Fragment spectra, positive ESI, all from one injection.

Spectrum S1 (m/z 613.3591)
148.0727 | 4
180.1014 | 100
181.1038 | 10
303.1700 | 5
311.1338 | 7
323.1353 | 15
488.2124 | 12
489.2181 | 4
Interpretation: Likely formula C33H48N4O7 ([M+H]+, ion C33H49N4O7+). A better scan would help confirm this. tR 4.6 min.
Peaks: 303.1700 = C17H23N2O3+ | 311.1338 = C13H19N4O5+

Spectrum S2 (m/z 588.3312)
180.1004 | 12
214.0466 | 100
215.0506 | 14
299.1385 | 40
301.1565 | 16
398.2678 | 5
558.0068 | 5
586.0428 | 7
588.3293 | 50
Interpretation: Likely formula C34H47NO6 ([M+Na]+, ion C34H47NNaO6+). Another ion of the same compound would help confirm this. tR 6.7 min.
Peaks: 214.0466 = C10H9NNaO3+ | 299.1385 = C20H20NaO+ | 398.2678 = C25H36NO3+ (loss of C9H11NaO3) | 588.3293 = precursor

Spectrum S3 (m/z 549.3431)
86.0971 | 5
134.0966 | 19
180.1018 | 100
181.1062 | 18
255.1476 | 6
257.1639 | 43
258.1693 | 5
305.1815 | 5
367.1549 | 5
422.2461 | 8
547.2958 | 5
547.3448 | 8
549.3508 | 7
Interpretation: By mass alone: 134.0966 C9H12N+, 86.0971 C5H12N+. tR 5.3 min.

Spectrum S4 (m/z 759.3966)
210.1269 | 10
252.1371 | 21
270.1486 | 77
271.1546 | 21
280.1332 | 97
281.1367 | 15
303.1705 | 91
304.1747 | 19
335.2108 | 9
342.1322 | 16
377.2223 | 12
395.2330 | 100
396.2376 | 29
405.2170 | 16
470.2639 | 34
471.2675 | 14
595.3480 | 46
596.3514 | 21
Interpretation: Unassigned. tR 4.8 min.

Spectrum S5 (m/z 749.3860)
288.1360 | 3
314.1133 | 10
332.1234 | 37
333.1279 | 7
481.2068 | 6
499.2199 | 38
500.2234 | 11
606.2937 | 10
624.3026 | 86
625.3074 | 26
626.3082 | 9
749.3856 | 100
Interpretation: Formula candidates: C38H57N2O13+ (100% of fragment height). tR 4.7 min.

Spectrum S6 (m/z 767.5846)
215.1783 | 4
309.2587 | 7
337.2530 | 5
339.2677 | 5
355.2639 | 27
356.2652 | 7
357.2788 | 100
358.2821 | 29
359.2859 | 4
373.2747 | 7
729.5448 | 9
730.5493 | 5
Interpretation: Tentatively CC(CCC(=O)OC1CCC2(C)C(CCC3C2CC(O)C2(C)C(C(C)CCC(=O)O)CCC32)C1)C1CCC2C3CCC4CC(O)CCC4(C)C3CC(O)C12C or a related isomer (C48H78O7, [M+H]+). Likely class: Steroids and steroid derivatives. tR 8.4 min.
Ranked candidates for C48H78O7 [M+H]+: CC(CCC(=O)OC1CCC2(C)C(C1)CC(O)C1C2CCC2(C)C(C(C)CCC(=O)O)CCC12)C1CCC2C3C(O)CC4CC(O)CCC4(C)C3CCC12C 12% | CC(CCC(=O)OC1CCC2(C)C(CCC3C2CC(O)C2(C)C(C(C)CCC(=O)O)CCC32)C1)C1CCC2C3CCC4CC(O)CCC4(C)C3CC(O)C12C 8% | CC(CCC(=O)O)C1CCC2C3C(O)CC4CC(OC(=O)CCC(C)C5CCC6C7CCC8CC(O)CCC8(C)C7CC(O)C56C)CCC4(C)C3CCC12C 3% | CC(CCC(=O)OC1CCC2(C)C(C1)CC(O)C1C2CCC2(C)C(C(C)CCC(=O)O)CCC12)C1CCC2C3CC(O)C4CC(O)CCC4(C)C3CCC12C 3% | CC(CCC(=O)OC1CC2CC(O)CCC2(C)C2CCC3(C)C(C(C)CCC(=O)O)CCC3C12)C1CCC2C3C(O)CC4CC(O)CCC4(C)C3CCC12C 3% | not listed 71%
Peaks: 215.1783 = C16H23+ | 337.2530 = C24H33O+ | 339.2677 = C24H35O+ | 355.2639 = C24H35O2+ | 357.2788 = C24H37O2+

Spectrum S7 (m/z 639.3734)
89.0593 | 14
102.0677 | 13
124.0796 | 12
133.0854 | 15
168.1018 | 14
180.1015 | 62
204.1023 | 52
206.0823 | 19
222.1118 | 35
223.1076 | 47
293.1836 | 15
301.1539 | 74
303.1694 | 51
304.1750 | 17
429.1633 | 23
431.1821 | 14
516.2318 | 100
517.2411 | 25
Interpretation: By mass alone: 89.0593 C4H9O2+. tR 4.9 min.

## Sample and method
Source: Homo sapiens
MS platform: maXis
Preparation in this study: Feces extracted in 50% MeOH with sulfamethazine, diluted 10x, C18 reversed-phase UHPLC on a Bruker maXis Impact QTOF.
Sample metadata: clinical group: HIV infection with opioid and methamphetamine addiction; material: feces; method: C18 RP-UHPLC, Bruker maXis Impact; extract: 50% methanol; treatment: no buffer
Data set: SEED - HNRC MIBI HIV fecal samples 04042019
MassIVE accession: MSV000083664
